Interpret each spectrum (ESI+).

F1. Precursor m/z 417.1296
strong (>30%): 301.082 [C15H13N2O5+] 283.071 [C15H11N2O4+] 273.087 [C14H13N2O4+] 255.077 [C14H11N2O3+] 227.082 [C13H11N2O2+] 211.087 [C13H11N2O+]
medium (5-30%): 272.176 265.061 [C15H9N2O3+] 239.082 [C14H11N2O2+] 209.071 [C13H9N2O+] 195.055 [C12H7N2O+] 159.092 [C10H11N2+] 86.096 [C5H12N+]
weak (<5%): 399.078
Which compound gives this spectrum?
C20H21N2O8+; most likely C20H20N2O8 as [M+H]+. No structure assigned. (p = 0.77). Retention 201 s.

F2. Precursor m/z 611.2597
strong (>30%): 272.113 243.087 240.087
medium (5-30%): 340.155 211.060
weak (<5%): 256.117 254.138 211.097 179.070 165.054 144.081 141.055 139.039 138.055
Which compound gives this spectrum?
Candidate ion formulas, none certain: C32H39N2O10+ (92% of fragment height). Retention 261 s.

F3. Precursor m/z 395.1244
strong (>30%): 395.123 [precursor] 367.129 [C20H19N2O5+ loss of CO]
medium (5-30%): 377.109 363.131 351.134 [C20H19N2O4+ loss of CO2] 305.092 [C18H13N2O3+ loss of C3H6O3] 290.105
weak (<5%): 345.082 322.095 317.091 [C19H13N2O3+ loss of C2H6O3] 289.098 [C18H13N2O2+] 261.103 [C17H13N2O+] 247.085 182.084
What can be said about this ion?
Best ion formula, uncertain: C21H19N2O6+. (p = 0.78). Retention 201 s.

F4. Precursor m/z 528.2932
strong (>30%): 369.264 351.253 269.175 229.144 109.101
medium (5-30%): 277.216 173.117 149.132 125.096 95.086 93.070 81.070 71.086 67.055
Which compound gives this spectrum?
Candidate ion formulas, none certain: C23H47NO10P+ (100% of fragment height). Fragments with one fitting formula: 173.117 C9H17O3+, 149.132 C11H17+, 125.096 C8H13O+, 109.101 C8H13+, 95.086 C7H11+, 93.070 C7H9+, 81.070 C6H9+, 71.086 C5H11+, 67.055 C5H7+. Retention 220 s.

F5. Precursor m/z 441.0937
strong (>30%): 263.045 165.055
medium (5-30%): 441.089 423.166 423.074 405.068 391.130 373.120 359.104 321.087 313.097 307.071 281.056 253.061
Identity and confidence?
Candidate ion formulas, none certain: C21H17N2O9+ (67% of fragment height); C22H21N2O4S2+ (70% of fragment height). Retention 217 s.

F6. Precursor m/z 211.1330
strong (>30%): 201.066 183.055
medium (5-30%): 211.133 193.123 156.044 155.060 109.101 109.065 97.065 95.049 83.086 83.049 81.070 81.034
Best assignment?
Composition C12H19O3+; not identified further. Some main peaks are unassigned, so the spectrum may be mixed. Retention 206 s.

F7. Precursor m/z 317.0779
strong (>30%): 317.077 [precursor] 273.087 [C14H13N2O4+ loss of CO2] 209.071 [C13H9N2O+] 195.055 [C12H7N2O+] 181.076 [C12H9N2+]
medium (5-30%): 299.067 [C15H11N2O5+ loss of H2O] 257.056 [C13H9N2O4+ loss of C2H4O2] 255.077 [C14H11N2O3+ loss of CH2O3] 237.066 [C14H9N2O2+ loss of CH4O4] 229.061 [C12H9N2O3+ loss of C3H4O3] 227.082 [C13H11N2O2+ loss of C2H2O4] 213.066 [C12H9N2O2+] 211.087 [C13H11N2O+] 169.076 [C11H9N2+]
Which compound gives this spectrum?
Best ion formula, uncertain: C15H13N2O6+. (p = 0.70). Retention 213 s.

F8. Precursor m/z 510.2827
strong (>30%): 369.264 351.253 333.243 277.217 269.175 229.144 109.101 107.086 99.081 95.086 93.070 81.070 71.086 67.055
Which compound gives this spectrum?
Candidate ion formulas, none certain: C23H45NO9P+ (100% of fragment height). If right, neutral C23H44NO9P, [M+H]+. Assuming C23H45NO9P+: main product ions: 369.264 C21H37O5+, 351.253 C21H35O4+, 333.243 C21H33O3+, 277.217 C18H29O2+, 269.175 C15H25O4+, 229.144 C12H21O4+, 109.101 C8H13+, 107.086 C8H11+, 99.081 C6H11O+, 95.086 C7H11+, 93.070 C7H9+, 81.070 C6H9+, 71.086 C5H11+, 67.055 C5H7+. Precursor loses C2H8NO4P to 369.264. Retention 266 s.

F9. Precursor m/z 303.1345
strong (>30%): 303.133 [precursor]
medium (5-30%): 285.123 [C16H17N2O3+ loss of H2O] 275.138 274.095 [C14H14N2O4+•] 272.115 [C15H16N2O3+•] 257.128 [C15H17N2O2+ loss of CH2O2] 166.050 [C8H8NO3+] 138.055 [C7H8NO2+] 133.101 121.101 109.101 [C8H13+] 107.086 [C8H11+] 95.086 [C7H11+] 81.070 [C6H9+]
Annotation?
C16H19N2O4+; most likely C16H18N2O4 as [M+H]+. No structure assigned. A better scan would help confirm this. (p = 0.79). Retention 229 s.
Structure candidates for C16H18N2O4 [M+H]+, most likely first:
- C=CC1=C(C)C(=CC2=C(C)C(CCC(=O)O)C(=O)N2)NC1=O: 0.31
- C=CC1=C(C)C(=O)NC1=CC1=C(C)C(CCC(=O)O)C(=O)N1: 0.28
- other: 0.41

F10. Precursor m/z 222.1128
strong (>30%): 104.071 [C4H10NO2+ (*NCC(=O)OCC)] 91.054 [C7H7+ benzyl/tropylium]
medium (5-30%): 162.091 [C10H12NO+ loss of C2H4O2]
weak (<5%): 222.113 [precursor] 190.086
Best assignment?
[M+H]+ of C12H15NO3, probably ethyl 2-[(2-phenylacetyl)amino]acetate, CCOC(=O)CNC(=O)Cc1ccccc1. Class: Carboxylic acids and derivatives. (p = 0.72). Retention 200 s.
Structure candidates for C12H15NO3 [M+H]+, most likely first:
- ethyl 2-[(2-phenylacetyl)amino]acetate, CCOC(=O)CNC(=O)Cc1ccccc1: 0.72
- other: 0.28

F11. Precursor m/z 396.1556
strong (>30%): 265.061 [C15H9N2O3+]
medium (5-30%): 396.160 [precursor] 237.066 [C14H9N2O2+] 221.071 [C14H9N2O+]
What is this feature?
C21H22N3O5+; most likely C21H21N3O5 as [M+H]+. No structure assigned. (p = 0.90). Retention 224 s.
Structure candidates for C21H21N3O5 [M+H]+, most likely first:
- CC(C)CC(NC(=O)c1ccc2c(c1)C(=O)N(Cc1ccncc1)C2=O)C(=O)O: 0.05
- CC(O)C1CN(C(=O)c2ccc3c(=O)n(-c4ccccc4)c(=O)[nH]c3c2)CCO1: 0.04
- CC(C)CC(NC(=O)c1cccc(N2C(=O)c3cccc(N)c3C2=O)c1)C(=O)O (in silico): 0.03
- other: 0.88

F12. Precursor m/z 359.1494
strong (>30%): 207.102 [C12H15O3+] 161.060 [C10H9O2+]
medium (5-30%): 359.149 [precursor] 235.097 [C13H15O4+] 189.091 [C12H13O2+] 179.070 [C10H11O3+] 151.039 [C8H7O3+] 147.044 [C9H7O2+]
weak (<5%): 309.112 [C19H17O4+ loss of CH6O2] 175.075 174.068 157.065 151.075 [C9H11O2+] 125.060
Annotation?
Tentatively COc1cc(C(=O)C(C)C(C)C(=O)c2ccc(O)c(OC)c2)ccc1O or a related isomer (C20H22O6, [M+H]+). (p = 0.51). Retention 239 s.
Structure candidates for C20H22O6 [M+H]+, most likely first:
- COc1cc(C(=O)C(C)C(C)C(=O)c2ccc(O)c(OC)c2)ccc1O: 0.38
- COc1cc(C(=O)C2COC(c3ccc(O)c(OC)c3)C2C)ccc1O: 0.03
- other: 0.59

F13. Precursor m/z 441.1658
strong (>30%): 423.121 391.130 [C22H19N2O5+ loss of CH6O2] 377.113 [C21H17N2O5+ loss of C2H8O2] 359.103 [C21H15N2O4+ loss of C2H10O3] 165.055 [C9H9O3+]
medium (5-30%): 423.165 409.145 395.124 [C21H19N2O6+ loss of C2H6O] 373.120 289.098 [C18H13N2O2+] 289.062 227.082 [C13H11N2O2+] 226.074 [C13H10N2O2+•] 151.039 [C8H7O3+]
What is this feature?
Best ion formula, uncertain: C23H25N2O7+. (p = 0.78). Retention 203 s.

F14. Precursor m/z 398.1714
strong (>30%): 267.077 [C15H11N2O3+]
medium (5-30%): 398.173 [precursor] 249.066 [C15H9N2O2+]
weak (<5%): 239.082 [C14H11N2O2+]
What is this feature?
C21H24N3O5+; most likely C21H23N3O5 as [M+H]+. No structure assigned. (p = 0.89). Retention 213 s.

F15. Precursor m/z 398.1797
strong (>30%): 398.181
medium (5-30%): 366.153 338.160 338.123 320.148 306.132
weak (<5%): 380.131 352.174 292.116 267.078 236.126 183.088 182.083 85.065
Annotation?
Precursor loses CH4O to 366.153, CH2O2 to 352.174, C2H4O2 to 338.160, C6H10O5 to 236.126. Fragments with one fitting formula: 85.065 C5H9O+. Retention 209 s.

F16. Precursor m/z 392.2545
strong (>30%): 219.149 [C13H19N2O+] 120.081 [C8H10N+] 72.081 [C4H10N+]
medium (5-30%): 303.037 247.144 [C14H19N2O2+] 166.058 165.054 [C9H9O3+] 146.117 [C7H16NO2+] 136.062 132.066 [C5H10NO3+] 86.097 [C5H12N+]
weak (<5%): 392.251 [precursor] 330.112 72.045 [C3H6NO+]
Annotation?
C21H34N3O4+; most likely C21H33N3O4 as [M+H]+. No structure assigned. Class: Polypeptides. (p = 0.90). Retention 232 s.

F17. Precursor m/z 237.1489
strong (>30%): 237.148 [precursor] 159.117 [C12H15+ loss of C2H6O3]
medium (5-30%): 219.138 [C14H19O2+ loss of H2O] 181.086 [C10H13O3+ loss of C4H8] 177.127 [C12H17O+ loss of C2H4O2] 163.075 [C10H11O2+ loss of C4H10O] 135.081 [C9H11O+] 121.101 109.101 [C8H13+] 109.065 [C7H9O+] 107.086 [C8H11+] 95.086 [C7H11+] 93.070 [C7H9+] 81.070 [C6H9+]
Annotation?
C14H21O3+; most likely C14H20O3 as [M+H]+. No structure assigned. (p = 0.87). Retention 222 s.

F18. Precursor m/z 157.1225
strong (>30%): 142.078 139.112 [C9H15O+ loss of H2O] 129.070 97.101 [C7H13+ loss of C2H4O2] 93.070 [C7H9+ loss of C2H8O2] 83.049 [C5H7O+ loss of C4H10O] 69.070 [C5H9+ loss of C4H8O2] 55.055 [C4H7+]
medium (5-30%): 157.121 [precursor] 121.101 97.065 [C6H9O+ loss of C3H8O] 95.086 [C7H11+ loss of C2H6O2] 81.070 [C6H9+ loss of C3H8O2] 79.054 [C6H7+ loss of C3H10O2]
Best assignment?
C9H17O2+; most likely C9H16O2 as [M+H]+. No structure assigned. (p = 0.80). Retention 283 s.
Structure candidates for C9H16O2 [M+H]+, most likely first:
- Delta-nonalactone, CCCCC1CCCC(=O)O1: 0.08
- Allyl hexanoate, C=CCOC(=O)CCCCC: 0.04
- other: 0.88

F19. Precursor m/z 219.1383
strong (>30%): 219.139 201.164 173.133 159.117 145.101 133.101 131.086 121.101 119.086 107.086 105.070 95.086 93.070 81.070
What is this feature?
Precursor loses CH2O2 to 173.133, C2H4O2 to 159.117. Fragments with one fitting formula: 173.133 C13H17+, 159.117 C12H15+, 145.101 C11H13+, 131.086 C10H11+, 119.086 C9H11+, 107.086 C8H11+, 105.070 C8H9+, 95.086 C7H11+, 93.070 C7H9+, 81.070 C6H9+. Retention 196 s.

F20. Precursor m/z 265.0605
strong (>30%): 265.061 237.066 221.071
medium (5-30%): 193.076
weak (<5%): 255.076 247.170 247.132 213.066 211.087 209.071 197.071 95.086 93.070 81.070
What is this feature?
Candidate ion formulas, none certain: C15H9N2O3+ (63% of fragment height). Precursor loses CO to 237.066, CO2 to 221.071. Retention 218 s.

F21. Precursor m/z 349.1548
strong (>30%): 349.156 [precursor]
medium (5-30%): 317.129 [C20H17N2O2+ loss of CH4O] 263.082 [C16H11N2O2+ loss of C5H10O]
weak (<5%): 295.107 [C17H15N2O3+ loss of C4H6] 277.097 [C17H13N2O2+ loss of C4H8O] 235.087 [C15H11N2O+] 182.084 [C12H10N2+•] 145.101 [C11H13+] 107.085 [C8H11+] 105.070 [C8H9+] 95.086 [C7H11+] 93.070 [C7H9+] 81.070 [C6H9+] 55.055 [C4H7+]
Best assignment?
Composition C21H21N2O3+; not identified further. A better scan would help confirm this. (p = 0.94). Retention 228 s.
Structure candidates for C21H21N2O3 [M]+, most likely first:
- Serpentine, COC(=O)C1=COC(C)C2C[n+]3ccc4c([nH]c5ccccc54)c3CC12: 0.22
- other: 0.78

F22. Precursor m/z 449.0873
strong (>30%): 323.055 [C18H11O6+] 297.076 [C17H13O5+] 295.060 [C17H11O5+] 153.018 [C7H5O4+]
medium (5-30%): 449.088 [precursor] 267.066 [C16H11O4+] 231.065 [C13H11O4+] 138.055
weak (<5%): 199.148 187.148 139.059 136.062 107.086 95.085
What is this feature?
[M+H]+ of C24H16O9; best candidate, uncertain: O=C1c2c(O)cc(O)cc2OC(c2ccc(O)cc2)C1c1c(O)cc(O)c2c(=O)ccoc12. Class: Isoflavonoids. (p = 0.54). Retention 259 s.
Structure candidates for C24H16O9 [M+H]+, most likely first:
- O=C1c2c(O)cc(O)cc2OC(c2ccc(O)cc2)C1c1c(O)cc(O)c2c(=O)ccoc12: 0.54
- other: 0.46

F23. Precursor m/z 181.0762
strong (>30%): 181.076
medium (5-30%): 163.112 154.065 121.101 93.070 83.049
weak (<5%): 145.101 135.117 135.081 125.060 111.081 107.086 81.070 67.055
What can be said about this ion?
Precursor loses HCN to 154.065. Fragments with one fitting formula: 154.065 C11H8N+, 145.101 C11H13+, 107.086 C8H11+, 93.070 C7H9+, 81.070 C6H9+. Retention 260 s.

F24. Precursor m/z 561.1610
strong (>30%): 415.103 [C21H19O9+] 397.092 [C21H17O8+] 313.071 [C17H13O6+]
medium (5-30%): 379.082 [C21H15O7+] 369.097 [C20H17O7+] 311.056 [C17H11O6+] 283.060 [C16H11O5+]
weak (<5%): 351.086 341.064 312.062 297.075 [C17H13O5+] 271.060 [C15H11O5+] 121.028 [C7H5O2+] 120.081
Best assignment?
C27H29O13+; most likely C27H28O13 as [M+H]+. No structure assigned. Class: Flavonoids. (p = 0.93). Retention 226 s.
Structure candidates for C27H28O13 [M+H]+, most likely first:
- Apimaysin, CC1OC(c2c(O)cc3oc(-c4ccc(O)cc4)cc(=O)c3c2O)C(OC2OC(C)C(O)C(O)C2O)C(O)C1=O: 0.30
- CC1OC(c2c(O)cc(O)c3c(=O)cc(-c4ccc(O)cc4)oc23)C(OC2OC(C)C(O)C(O)C2O)C(=O)C1O: 0.24
- other: 0.46

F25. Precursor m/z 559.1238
strong (>30%): 423.071 [C22H15O9+] 297.040 [C16H9O6+] 271.060 [C15H11O5+] 269.045 [C15H9O5+] 153.018 [C7H5O4+]
medium (5-30%): 241.050 [C14H9O4+] 231.065 [C13H11O4+]
weak (<5%): 389.103 387.087 317.030 [C15H9O8+] 177.018 [C9H5O4+] 107.049
Best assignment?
[M+H]+ of C30H22O11; probably Garcinia biflavonoid 1, O=C1c2c(O)cc(O)c(C3C(=O)c4c(O)cc(O)cc4OC3c3ccc(O)cc3)c2OC(c2ccc(O)cc2)C1O or a near isomer. Class: Flavonoids. (p = 0.74). Retention 246 s.
Structure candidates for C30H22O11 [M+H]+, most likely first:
- Garcinia biflavonoid 1, O=C1c2c(O)cc(O)c(C3C(=O)c4c(O)cc(O)cc4OC3c3ccc(O)cc3)c2OC(c2ccc(O)cc2)C1O: 0.27
- O=C1CC(c2ccc(O)c(O)c2)Oc2c1c(O)cc(O)c2C1C(=O)c2c(O)cc(O)cc2OC1c1ccc(O)cc1: 0.16
- O=C1c2c(O)cc(O)cc2OC(c2ccc(O)cc2)C1c1c(O)cc2c(c1O)C(=O)C(O)(Cc1ccc(O)cc1)O2: 0.04
- O=C(C(O)=Cc1ccc(O)cc1)c1c(O)cc(O)c(C2C(=O)c3c(O)cc(O)cc3OC2c2ccc(O)cc2)c1O: 0.03
- other: 0.50

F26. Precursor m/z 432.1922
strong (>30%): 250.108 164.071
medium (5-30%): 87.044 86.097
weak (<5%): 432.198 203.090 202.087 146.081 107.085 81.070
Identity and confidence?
Candidate ion formulas, none certain: C25H26N3O4+ (89% of fragment height). If right, neutral C25H25N3O4, [M+H]+. Assuming C25H26N3O4+: peaks explained: 250.108 C13H16NO4+, 164.071 C9H10NO2+, 87.044 C4H7O2+, 86.097 C5H12N+. Retention 229 s.

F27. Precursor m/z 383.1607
strong (>30%): 383.161 [precursor] 265.097 [C16H13N2O2+] 185.107 [C12H13N2+] 174.091 [C11H12NO+]
medium (5-30%): 351.134 [C20H19N2O4+ loss of CH4O] 222.113 [C12H16NO3+] 199.060 [C9H11O5+] 181.050 [C9H9O4+] 167.034 [C8H7O4+] 155.034 [C7H7O4+] 149.023 [C8H5O3+] 144.081 [C10H10N+] 123.044 [C7H7O2+] 95.049 [C6H7O+]
What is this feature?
Best ion formula, uncertain: C21H23N2O5+. (p = 0.64). Retention 222 s.

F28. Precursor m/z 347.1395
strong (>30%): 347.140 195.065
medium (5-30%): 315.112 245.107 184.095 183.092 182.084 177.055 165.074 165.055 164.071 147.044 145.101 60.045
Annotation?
Fragments with one fitting formula: 145.101 C11H13+. Retention 235 s.

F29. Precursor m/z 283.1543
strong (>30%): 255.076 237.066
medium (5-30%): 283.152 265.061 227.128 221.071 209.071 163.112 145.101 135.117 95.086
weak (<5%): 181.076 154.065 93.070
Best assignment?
Best ion formula, uncertain: C15H23O5+. Retention 215 s.

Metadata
Source given for the study: environmental samples
Mass spectrometer: Q Exactive
Preparation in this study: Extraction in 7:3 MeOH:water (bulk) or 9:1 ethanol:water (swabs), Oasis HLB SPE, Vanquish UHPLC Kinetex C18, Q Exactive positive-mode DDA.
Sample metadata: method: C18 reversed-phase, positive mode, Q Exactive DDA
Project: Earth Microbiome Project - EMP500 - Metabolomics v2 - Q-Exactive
